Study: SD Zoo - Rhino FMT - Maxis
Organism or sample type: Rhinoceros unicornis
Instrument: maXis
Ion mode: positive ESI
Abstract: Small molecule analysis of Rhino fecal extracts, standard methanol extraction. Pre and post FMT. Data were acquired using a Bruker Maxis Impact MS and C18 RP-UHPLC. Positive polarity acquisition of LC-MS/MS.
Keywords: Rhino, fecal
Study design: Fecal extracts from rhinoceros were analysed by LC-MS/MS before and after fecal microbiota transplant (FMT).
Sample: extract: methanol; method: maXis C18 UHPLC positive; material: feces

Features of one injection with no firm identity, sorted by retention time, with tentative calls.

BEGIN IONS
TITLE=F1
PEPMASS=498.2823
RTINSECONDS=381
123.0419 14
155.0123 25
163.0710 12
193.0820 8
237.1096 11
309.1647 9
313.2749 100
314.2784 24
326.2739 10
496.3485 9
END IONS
Best ion formula, uncertain: C22H45NO9P+. Class: Glycerophospholipids.
Assigned peaks: 313.2749 C19H37O3+

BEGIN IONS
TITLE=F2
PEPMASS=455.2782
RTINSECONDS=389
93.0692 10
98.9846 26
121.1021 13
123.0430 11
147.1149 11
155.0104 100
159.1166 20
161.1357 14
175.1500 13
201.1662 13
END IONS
Ion C21H44O8P+, likely [M+H]+ of C21H43O8P; structure open. Class: Glycerophospholipids. A better scan would help confirm this.
Assigned peaks: 159.1166 C12H15+; 155.0104 C3H8O5P+; 121.1021 C9H13+; 98.9846 H4O4P+; 93.0692 C7H9+

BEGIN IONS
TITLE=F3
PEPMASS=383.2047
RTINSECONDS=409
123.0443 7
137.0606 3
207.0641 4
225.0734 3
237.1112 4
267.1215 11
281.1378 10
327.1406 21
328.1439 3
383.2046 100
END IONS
[M+Na]+ of C18H32O7, probably Tributyl citrate, CCCCOC(=O)CC(O)(CC(=O)OCCCC)C(=O)OCCCC. Class: Carboxylic acids and derivatives.
Chance of each structure for C18H32O7 [M+Na]+: Tributyl citrate, CCCCOC(=O)CC(O)(CC(=O)OCCCC)C(=O)OCCCC: 84%; tris(2-methylpropyl) 2-hydroxypropane-1,2,3-tricarboxylate, CC(C)COC(=O)CC(O)(CC(=O)OCC(C)C)C(=O)OCC(C)C: 5%; something else: 11%
Assigned peaks: 383.2046 C18H32NaO7+ (precursor); 327.1406 C14H24NaO7+ (C4H8 lost); 267.1215 C12H20NaO5+; 225.0734 C9H14NaO5+; 207.0641 C9H12NaO4+; 137.0606 C8H9O2+
